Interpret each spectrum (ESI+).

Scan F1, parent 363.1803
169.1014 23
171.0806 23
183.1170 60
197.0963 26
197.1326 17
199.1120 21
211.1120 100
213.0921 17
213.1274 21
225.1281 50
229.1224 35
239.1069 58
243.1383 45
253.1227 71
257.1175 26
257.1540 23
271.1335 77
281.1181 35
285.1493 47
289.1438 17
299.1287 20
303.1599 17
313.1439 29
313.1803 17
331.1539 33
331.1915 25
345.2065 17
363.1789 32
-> Ion C20H27O6+, likely [M+H]+ of C20H26O6; structure open. Confidence 0.82. Retention 307 s.
Fragment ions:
  169.1014 = C13H13+
  171.0806 = C12H11O+
  183.1170 = C14H15+
  197.0963 = C14H13O+
  197.1326 = C15H17+
  199.1120 = C14H15O+
  211.1120 = C15H15O+
  213.0921 = C14H13O2+
  213.1274 = C15H17O+
  225.1281 = C16H17O+
  229.1224 = C15H17O2+
  243.1383 = C16H19O2+
  253.1227 = C17H17O2+
  257.1175 = C16H17O3+
  257.1540 = C17H21O2+
  271.1335 = C17H19O3+ (C3H8O3 lost)
  281.1181 = C18H17O3+ (C2H10O3 lost)
  285.1493 = C18H21O3+ (C2H6O3 lost)
  289.1438 = C17H21O4+ (C3H6O2 lost)
  299.1287 = C18H19O4+ (C2H8O2 lost)
  303.1599 = C18H23O4+ (C2H4O2 lost)
  313.1439 = C19H21O4+ (CH6O2 lost)
  331.1539 = C19H23O5+ (CH4O lost)
  363.1789 = precursor

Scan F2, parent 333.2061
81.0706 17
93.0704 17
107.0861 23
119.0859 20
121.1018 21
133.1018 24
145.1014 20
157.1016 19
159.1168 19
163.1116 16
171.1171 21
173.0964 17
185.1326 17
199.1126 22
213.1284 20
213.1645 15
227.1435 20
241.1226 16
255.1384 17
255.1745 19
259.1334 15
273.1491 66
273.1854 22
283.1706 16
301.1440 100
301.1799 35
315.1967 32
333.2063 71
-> The ion is C20H29O4+. Confidence 1.00. Retention 340 s.
Fragment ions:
  81.0706 = C6H9+
  93.0704 = C7H9+
  107.0861 = C8H11+
  119.0859 = C9H11+
  121.1018 = C9H13+
  133.1018 = C10H13+
  145.1014 = C11H13+
  157.1016 = C12H13+
  159.1168 = C12H15+
  163.1116 = C11H15O+
  171.1171 = C13H15+
  173.0964 = C12H13O+
  185.1326 = C14H17+
  199.1126 = C14H15O+
  213.1284 = C15H17O+
  213.1645 = C16H21+
  227.1435 = C16H19O+
  255.1384 = C17H19O2+ (C3H10O2 lost)
  255.1745 = C18H23O+ (C2H6O3 lost)
  259.1334 = C16H19O3+ (C4H10O lost)
  273.1491 = C17H21O3+ (C3H8O lost)
  273.1854 = C18H25O2+ (C2H4O2 lost)
  283.1706 = C19H23O2+ (CH6O2 lost)
  301.1799 = C19H25O3+ (CH4O lost)
  315.1967 = C20H27O3+ (H2O lost)
  333.2063 = precursor

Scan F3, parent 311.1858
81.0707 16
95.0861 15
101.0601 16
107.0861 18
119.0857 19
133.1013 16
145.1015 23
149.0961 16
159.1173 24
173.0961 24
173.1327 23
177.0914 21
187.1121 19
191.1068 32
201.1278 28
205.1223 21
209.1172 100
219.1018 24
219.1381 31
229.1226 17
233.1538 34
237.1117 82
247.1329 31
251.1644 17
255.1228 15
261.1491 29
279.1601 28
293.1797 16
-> Ion formula probably C17H27O5+. Confidence 0.65. Retention 305 s.
Fragment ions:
  81.0707 = C6H9+
  95.0861 = C7H11+
  101.0601 = C5H9O2+
  107.0861 = C8H11+
  119.0857 = C9H11+
  133.1013 = C10H13+
  145.1015 = C11H13+
  149.0961 = C10H13O+
  159.1173 = C12H15+
  173.1327 = C13H17+
  177.0914 = C11H13O2+
  191.1068 = C12H15O2+
  201.1278 = C14H17O+
  205.1223 = C13H17O2+
  209.1172 = C12H17O3+
  219.1381 = C14H19O2+ (C3H8O3 lost)
  229.1226 = C15H17O2+ (C2H10O3 lost)
  233.1538 = C15H21O2+ (C2H6O3 lost)
  237.1117 = C13H17O4+ (C4H10O lost)
  247.1329 = C15H19O3+ (C2H8O2 lost)
  251.1644 = C15H23O3+ (C2H4O2 lost)
  255.1228 = C13H19O5+ (C4H8 lost)
  261.1491 = C16H21O3+ (CH6O2 lost)
  279.1601 = C16H23O4+ (CH4O lost)

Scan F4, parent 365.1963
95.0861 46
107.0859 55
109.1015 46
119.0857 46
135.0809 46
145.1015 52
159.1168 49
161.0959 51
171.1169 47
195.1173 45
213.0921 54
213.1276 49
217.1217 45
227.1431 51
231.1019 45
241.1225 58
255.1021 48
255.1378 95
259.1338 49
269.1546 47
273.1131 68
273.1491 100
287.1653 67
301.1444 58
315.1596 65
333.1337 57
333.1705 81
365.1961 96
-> Ion C20H29O6+, likely [M+H]+ of C20H28O6; structure open. Confidence 0.85. Retention 297 s.
Fragment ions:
  95.0861 = C7H11+
  107.0859 = C8H11+
  109.1015 = C8H13+
  119.0857 = C9H11+
  135.0809 = C9H11O+
  145.1015 = C11H13+
  159.1168 = C12H15+
  161.0959 = C11H13O+
  171.1169 = C13H15+
  195.1173 = C15H15+
  213.1276 = C15H17O+
  227.1431 = C16H19O+
  231.1019 = C14H15O3+
  255.1378 = C17H19O2+
  259.1338 = C16H19O3+
  269.1546 = C18H21O2+ (C2H8O4 lost)
  273.1491 = C17H21O3+ (C3H8O3 lost)
  287.1653 = C18H23O3+ (C2H6O3 lost)
  301.1444 = C18H21O4+ (C2H8O2 lost)
  315.1596 = C19H23O4+ (CH6O2 lost)
  333.1705 = C19H25O5+ (CH4O lost)
  365.1961 = precursor

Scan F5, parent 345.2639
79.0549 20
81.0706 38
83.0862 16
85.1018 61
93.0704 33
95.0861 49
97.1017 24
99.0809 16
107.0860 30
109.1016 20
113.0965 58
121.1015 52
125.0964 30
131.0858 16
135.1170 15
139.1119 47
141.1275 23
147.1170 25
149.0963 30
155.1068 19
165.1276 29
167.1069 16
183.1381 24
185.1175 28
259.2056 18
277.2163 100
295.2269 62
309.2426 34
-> Tentatively the lipid FA 18:1;O3 methyl ester (C19H36O5, [M+H]+). Confidence 0.54. Retention 317 s.
Fragment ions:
  79.0549 = C6H7+
  81.0706 = C6H9+
  83.0862 = C6H11+
  85.1018 = C6H13+
  93.0704 = C7H9+
  95.0861 = C7H11+
  97.1017 = C7H13+
  99.0809 = C6H11O+
  107.0860 = C8H11+
  109.1016 = C8H13+
  113.0965 = C7H13O+
  121.1015 = C9H13+
  125.0964 = C8H13O+
  131.0858 = C10H11+
  135.1170 = C10H15+
  139.1119 = C9H15O+
  141.1275 = C9H17O+
  147.1170 = C11H15+
  149.0963 = C10H13O+
  155.1068 = C9H15O2+
  165.1276 = C11H17O+
  167.1069 = C10H15O2+
  183.1381 = C11H19O2+
  185.1175 = C10H17O3+
  259.2056 = C18H27O+ (CH10O4 lost)
  277.2163 = C18H29O2+ (CH8O3 lost)
  295.2269 = C18H31O3+ (CH6O2 lost)
  309.2426 = C19H33O3+ (2 H2O lost)

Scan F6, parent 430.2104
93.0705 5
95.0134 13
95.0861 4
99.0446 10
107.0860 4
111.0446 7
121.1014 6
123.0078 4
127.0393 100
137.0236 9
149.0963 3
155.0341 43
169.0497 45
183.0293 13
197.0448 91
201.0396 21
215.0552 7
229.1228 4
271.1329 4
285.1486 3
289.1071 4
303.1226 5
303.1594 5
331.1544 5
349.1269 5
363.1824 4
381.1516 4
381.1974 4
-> Ion C20H32NO9+, likely [M+NH4]+ of C20H28O9; structure open. Confidence 0.73. Retention 296 s.
Fragment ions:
  93.0705 = C7H9+
  95.0134 = C5H3O2+
  95.0861 = C7H11+
  99.0446 = C5H7O2+
  111.0446 = C6H7O2+
  121.1014 = C9H13+
  127.0393 = C6H7O3+
  137.0236 = C7H5O3+
  155.0341 = C7H7O4+
  169.0497 = C8H9O4+
  183.0293 = C8H7O5+
  197.0448 = C9H9O5+
  201.0396 = C8H9O6+
  215.0552 = C9H11O6+
  303.1226 = C17H19O5+
  303.1594 = C18H23O4+
  331.1544 = C19H23O5+ (CH9NO4 lost)

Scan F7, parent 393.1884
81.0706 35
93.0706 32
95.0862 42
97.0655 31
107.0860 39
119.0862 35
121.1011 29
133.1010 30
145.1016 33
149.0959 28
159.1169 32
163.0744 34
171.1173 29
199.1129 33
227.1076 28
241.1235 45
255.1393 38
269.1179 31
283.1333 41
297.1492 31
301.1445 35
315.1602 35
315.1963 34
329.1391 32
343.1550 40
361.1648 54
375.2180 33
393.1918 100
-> Ion formula probably C21H29O7+. This scan alone may not settle the call. Confidence 0.89. Retention 294 s.
Fragment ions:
  81.0706 = C6H9+
  93.0706 = C7H9+
  95.0862 = C7H11+
  97.0655 = C6H9O+
  107.0860 = C8H11+
  119.0862 = C9H11+
  121.1011 = C9H13+
  133.1010 = C10H13+
  145.1016 = C11H13+
  149.0959 = C10H13O+
  159.1169 = C12H15+
  171.1173 = C13H15+
  199.1129 = C14H15O+
  227.1076 = C15H15O2+
  241.1235 = C16H17O2+
  255.1393 = C17H19O2+
  283.1333 = C18H19O3+
  297.1492 = C19H21O3+ (C2H8O4 lost)
  301.1445 = C18H21O4+ (C3H8O3 lost)
  315.1602 = C19H23O4+ (C2H6O3 lost)
  315.1963 = C20H27O3+ (CH2O4 lost)
  329.1391 = C19H21O5+ (C2H8O2 lost)
  343.1550 = C20H23O5+ (CH6O2 lost)
  361.1648 = C20H25O6+ (CH4O lost)
  393.1918 = precursor

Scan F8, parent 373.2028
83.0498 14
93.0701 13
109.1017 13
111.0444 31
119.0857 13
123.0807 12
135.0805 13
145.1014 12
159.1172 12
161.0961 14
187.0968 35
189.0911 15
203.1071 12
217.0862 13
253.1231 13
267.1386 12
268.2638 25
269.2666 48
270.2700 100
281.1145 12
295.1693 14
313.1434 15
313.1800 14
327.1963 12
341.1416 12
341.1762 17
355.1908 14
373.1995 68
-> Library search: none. No confident formula. By mass alone: 159.1172 C12H15+, 145.1014 C11H13+, 119.0857 C9H11+, 109.1017 C8H13+, 93.0701 C7H9+, 83.0498 C5H7O+. Retention 301 s.

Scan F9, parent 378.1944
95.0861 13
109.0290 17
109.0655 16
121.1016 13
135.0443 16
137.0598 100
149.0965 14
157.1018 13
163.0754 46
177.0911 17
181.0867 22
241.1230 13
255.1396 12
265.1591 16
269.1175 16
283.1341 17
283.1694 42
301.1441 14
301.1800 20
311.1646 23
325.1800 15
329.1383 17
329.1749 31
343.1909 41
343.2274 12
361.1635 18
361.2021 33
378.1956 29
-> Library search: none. No confident formula. By mass alone: 157.1018 C12H13+, 121.1016 C9H13+, 109.0655 C7H9O+, 95.0861 C7H11+. Retention 306 s.

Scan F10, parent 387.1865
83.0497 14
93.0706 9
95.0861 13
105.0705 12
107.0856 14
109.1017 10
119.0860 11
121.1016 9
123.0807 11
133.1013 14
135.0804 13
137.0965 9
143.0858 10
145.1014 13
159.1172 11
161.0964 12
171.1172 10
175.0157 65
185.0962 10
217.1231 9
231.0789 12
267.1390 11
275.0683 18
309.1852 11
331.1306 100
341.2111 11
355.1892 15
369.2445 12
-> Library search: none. No confident formula. By mass alone: 171.1172 C13H15+, 159.1172 C12H15+, 145.1014 C11H13+, 143.0858 C11H11+, 133.1013 C10H13+, 121.1016 C9H13+, 119.0860 C9H11+, 109.1017 C8H13+, 107.0856 C8H11+, 105.0705 C8H9+, 95.0861 C7H11+, 93.0706 C7H9+, 83.0497 C5H7O+. Retention 312 s.

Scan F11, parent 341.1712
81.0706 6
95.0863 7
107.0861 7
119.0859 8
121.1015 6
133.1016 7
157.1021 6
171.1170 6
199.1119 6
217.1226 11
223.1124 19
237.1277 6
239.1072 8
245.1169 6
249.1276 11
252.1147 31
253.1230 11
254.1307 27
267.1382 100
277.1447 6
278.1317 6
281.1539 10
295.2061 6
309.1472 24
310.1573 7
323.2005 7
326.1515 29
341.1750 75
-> Ion formula probably C19H26NaO4+. This ion alone may not settle the call. Confidence 0.70. Retention 337 s.
Fragment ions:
  81.0706 = C6H9+
  95.0863 = C7H11+
  107.0861 = C8H11+
  119.0859 = C9H11+
  121.1015 = C9H13+
  133.1016 = C10H13+
  157.1021 = C12H13+
  171.1170 = C13H15+
  199.1119 = C14H15O+
  217.1226 = C14H17O2+
  223.1124 = C16H15O+
  237.1277 = C17H17O+
  239.1072 = C16H15O2+
  249.1276 = C18H17O+ (CH9NaO3 lost)
  253.1230 = C17H17O2+ (C2H9NaO2 lost)
  254.1307 = C17H18O2+•
  277.1447 = C16H21O4+ (C3H5Na lost)
  309.1472 = C18H22NaO3+ (CH4O lost)
  326.1515 = C18H23NaO4+•
  341.1750 = precursor

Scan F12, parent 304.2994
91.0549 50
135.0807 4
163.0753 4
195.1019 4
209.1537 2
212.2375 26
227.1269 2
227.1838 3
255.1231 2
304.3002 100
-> The ion is C21H38N+. Class: Benzene and substituted derivatives. This scan alone may not settle the call. Confidence 0.98. Retention 298 s.
Fragment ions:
  91.0549 = C7H7+
  212.2375 = C14H30N+ (C7H8 lost)
  304.3002 = precursor

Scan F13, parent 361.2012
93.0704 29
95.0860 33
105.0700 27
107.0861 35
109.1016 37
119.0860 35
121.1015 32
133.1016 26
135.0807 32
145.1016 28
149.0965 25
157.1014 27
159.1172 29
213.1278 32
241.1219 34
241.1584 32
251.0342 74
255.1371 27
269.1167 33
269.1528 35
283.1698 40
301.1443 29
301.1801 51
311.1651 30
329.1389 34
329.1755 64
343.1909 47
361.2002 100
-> The ion is C21H29O5+. Confidence 0.99. Retention 310 s.
Fragment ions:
  93.0704 = C7H9+
  95.0860 = C7H11+
  105.0700 = C8H9+
  107.0861 = C8H11+
  109.1016 = C8H13+
  119.0860 = C9H11+
  121.1015 = C9H13+
  133.1016 = C10H13+
  135.0807 = C9H11O+
  145.1016 = C11H13+
  149.0965 = C10H13O+
  157.1014 = C12H13+
  159.1172 = C12H15+
  213.1278 = C15H17O+
  241.1219 = C16H17O2+
  241.1584 = C17H21O+
  283.1698 = C19H23O2+ (C2H6O3 lost)
  301.1443 = C18H21O4+ (C3H8O lost)
  301.1801 = C19H25O3+ (C2H4O2 lost)
  311.1651 = C20H23O3+ (CH6O2 lost)
  329.1755 = C20H25O4+ (CH4O lost)
  343.1909 = C21H27O4+ (H2O lost)
  361.2002 = precursor

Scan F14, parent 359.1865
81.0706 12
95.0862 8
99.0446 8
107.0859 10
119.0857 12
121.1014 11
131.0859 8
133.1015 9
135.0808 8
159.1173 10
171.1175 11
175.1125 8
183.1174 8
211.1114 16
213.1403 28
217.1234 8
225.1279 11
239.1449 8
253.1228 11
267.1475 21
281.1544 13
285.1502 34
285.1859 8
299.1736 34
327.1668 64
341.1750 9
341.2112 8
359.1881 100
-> The ion is C21H27O5+. This scan alone may not settle the call. Confidence 0.96. Retention 331 s.
Fragment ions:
  81.0706 = C6H9+
  95.0862 = C7H11+
  99.0446 = C5H7O2+
  107.0859 = C8H11+
  119.0857 = C9H11+
  121.1014 = C9H13+
  131.0859 = C10H11+
  133.1015 = C10H13+
  135.0808 = C9H11O+
  159.1173 = C12H15+
  171.1175 = C13H15+
  175.1125 = C12H15O+
  183.1174 = C14H15+
  211.1114 = C15H15O+
  217.1234 = C14H17O2+
  225.1279 = C16H17O+
  239.1449 = C17H19O+
  253.1228 = C17H17O2+
  281.1544 = C19H21O2+ (C2H6O3 lost)
  285.1502 = C18H21O3+ (C3H6O2 lost)
  285.1859 = C19H25O2+ (C2H2O3 lost)
  341.1750 = C21H25O4+ (H2O lost)
  359.1881 = precursor

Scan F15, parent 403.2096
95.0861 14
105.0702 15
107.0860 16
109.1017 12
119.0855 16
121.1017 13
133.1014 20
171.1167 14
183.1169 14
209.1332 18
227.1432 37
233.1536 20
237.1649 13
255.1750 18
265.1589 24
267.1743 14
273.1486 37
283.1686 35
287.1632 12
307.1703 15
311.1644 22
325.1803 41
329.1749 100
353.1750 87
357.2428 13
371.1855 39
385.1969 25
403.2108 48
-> Ion formula probably C23H31O6+. This scan alone may not settle the call. Confidence 0.80. Retention 315 s.
Fragment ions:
  95.0861 = C7H11+
  105.0702 = C8H9+
  107.0860 = C8H11+
  109.1017 = C8H13+
  119.0855 = C9H11+
  121.1017 = C9H13+
  133.1014 = C10H13+
  171.1167 = C13H15+
  183.1169 = C14H15+
  209.1332 = C16H17+
  227.1432 = C16H19O+
  233.1536 = C15H21O2+
  237.1649 = C18H21+
  255.1750 = C18H23O+
  265.1589 = C19H21O+
  267.1743 = C19H23O+
  273.1486 = C17H21O3+
  283.1686 = C19H23O2+
  307.1703 = C21H23O2+ (C2H8O4 lost)
  311.1644 = C20H23O3+ (C3H8O3 lost)
  325.1803 = C21H25O3+ (C2H6O3 lost)
  329.1749 = C20H25O4+ (C3H6O2 lost)
  353.1750 = C22H25O4+ (CH6O2 lost)
  371.1855 = C22H27O5+ (CH4O lost)
  403.2108 = precursor

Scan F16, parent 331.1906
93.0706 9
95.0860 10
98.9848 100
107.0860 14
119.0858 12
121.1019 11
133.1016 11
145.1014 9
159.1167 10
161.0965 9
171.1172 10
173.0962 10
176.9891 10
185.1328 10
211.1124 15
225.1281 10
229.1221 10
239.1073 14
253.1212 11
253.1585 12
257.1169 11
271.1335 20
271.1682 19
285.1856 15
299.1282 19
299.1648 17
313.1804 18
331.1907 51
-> The ion is C20H27O4+. Retention 310 s.

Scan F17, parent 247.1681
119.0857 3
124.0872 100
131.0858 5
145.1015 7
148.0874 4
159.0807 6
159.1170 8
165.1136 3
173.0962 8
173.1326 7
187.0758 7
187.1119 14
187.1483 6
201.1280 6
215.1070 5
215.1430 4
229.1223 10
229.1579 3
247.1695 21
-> Ion formula probably C16H23O2+. This scan alone may not settle the call. Retention 305 s.

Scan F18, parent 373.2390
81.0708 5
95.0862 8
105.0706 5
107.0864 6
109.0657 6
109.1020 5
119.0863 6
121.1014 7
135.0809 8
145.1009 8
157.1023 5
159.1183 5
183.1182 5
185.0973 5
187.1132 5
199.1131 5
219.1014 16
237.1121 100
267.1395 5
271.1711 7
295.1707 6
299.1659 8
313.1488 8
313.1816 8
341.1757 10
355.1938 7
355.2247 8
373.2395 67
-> Ion formula probably C23H33O4+. Confidence 0.78. Retention 316 s.
Fragment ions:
  81.0708 = C6H9+
  95.0862 = C7H11+
  105.0706 = C8H9+
  107.0864 = C8H11+
  109.0657 = C7H9O+
  109.1020 = C8H13+
  119.0863 = C9H11+
  121.1014 = C9H13+
  135.0809 = C9H11O+
  145.1009 = C11H13+
  157.1023 = C12H13+
  159.1183 = C12H15+
  183.1182 = C14H15+
  185.0973 = C13H13O+
  187.1132 = C13H15O+
  199.1131 = C14H15O+
  219.1014 = C13H15O3+
  237.1121 = C13H17O4+
  271.1711 = C18H23O2+
  295.1707 = C20H23O2+ (C3H10O2 lost)
  299.1659 = C19H23O3+ (C4H10O lost)
  313.1816 = C20H25O3+ (C3H8O lost)
  373.2395 = precursor

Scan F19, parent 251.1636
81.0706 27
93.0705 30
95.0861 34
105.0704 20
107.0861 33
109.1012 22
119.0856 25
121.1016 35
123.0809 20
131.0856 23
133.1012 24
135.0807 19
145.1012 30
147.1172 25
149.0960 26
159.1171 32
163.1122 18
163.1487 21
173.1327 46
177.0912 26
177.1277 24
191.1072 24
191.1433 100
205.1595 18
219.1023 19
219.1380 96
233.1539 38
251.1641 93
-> Ion C15H23O3+, likely [M+H]+ of C15H22O3; structure open. This scan alone may not settle the call. Confidence 0.89. Retention 334 s.
Fragment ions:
  81.0706 = C6H9+
  93.0705 = C7H9+
  95.0861 = C7H11+
  105.0704 = C8H9+
  107.0861 = C8H11+
  109.1012 = C8H13+
  119.0856 = C9H11+
  121.1016 = C9H13+
  123.0809 = C8H11O+
  131.0856 = C10H11+
  133.1012 = C10H13+
  135.0807 = C9H11O+
  145.1012 = C11H13+
  147.1172 = C11H15+
  149.0960 = C10H13O+
  159.1171 = C12H15+ (C3H8O3 lost)
  163.1122 = C11H15O+ (C4H8O2 lost)
  163.1487 = C12H19+ (C3H4O3 lost)
  173.1327 = C13H17+ (C2H6O3 lost)
  177.0912 = C11H13O2+ (C4H10O lost)
  177.1277 = C12H17O+ (C3H6O2 lost)
  191.1072 = C12H15O2+ (C3H8O lost)
  191.1433 = C13H19O+ (C2H4O2 lost)
  205.1595 = C14H21O+ (CH2O2 lost)
  219.1380 = C14H19O2+ (CH4O lost)
  233.1539 = C15H21O2+ (H2O lost)
  251.1641 = precursor

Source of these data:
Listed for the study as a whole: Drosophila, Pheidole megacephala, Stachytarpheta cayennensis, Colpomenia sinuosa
Acquired on: Q Exactive
Method: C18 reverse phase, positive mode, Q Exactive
Extract: methanol (100%)
Latitude and longitude as deposited: 21.64 N, 158.06 W
Material: seawater dissolved organic matter
Data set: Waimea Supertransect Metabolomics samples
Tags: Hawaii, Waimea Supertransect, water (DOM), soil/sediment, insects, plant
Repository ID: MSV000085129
